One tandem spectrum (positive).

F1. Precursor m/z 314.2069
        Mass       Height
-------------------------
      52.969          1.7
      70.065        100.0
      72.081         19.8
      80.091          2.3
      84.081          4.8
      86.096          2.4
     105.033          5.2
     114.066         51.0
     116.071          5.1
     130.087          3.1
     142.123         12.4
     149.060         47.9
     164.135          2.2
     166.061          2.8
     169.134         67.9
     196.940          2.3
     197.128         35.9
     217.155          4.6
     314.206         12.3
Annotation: Tentatively Pro-Val-Val, CC(C)C(NC(=O)C(NC(=O)C1CCCN1)C(C)C)C(=O)O or a related isomer (C15H27N3O4, [M+H]+). Estimated probability 0.64. RT 72 s.
Candidates for C15H27N3O4 [M+H]+, with the chance of each: Pro-Val-Val, CC(C)C(NC(=O)C(NC(=O)C1CCCN1)C(C)C)C(=O)O: 64%; something else: 36%
Peak formulas, by exact mass: 314.206 = precursor; 217.155 = C10H21N2O3+ (C5H7NO lost); 197.128 = C10H17N2O2+; 169.134 = C9H17N2O+; 149.060 = C9H9O2+; 142.123 = C8H16NO+; 114.066 = C4H8N3O+; 105.033 = C7H5O+; 84.081 = C5H10N+; 72.081 = C4H10N+; 70.065 = C4H8N+

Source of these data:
Organism: Mus musculus
Acquired on: Q Exactive
Preparation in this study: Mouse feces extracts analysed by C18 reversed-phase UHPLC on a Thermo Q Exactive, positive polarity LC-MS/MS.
Run details: medium: normal chow diet; material: feces; genotype: ob/ob leptin-deficient
Study: SEED - Fpr1
MassIVE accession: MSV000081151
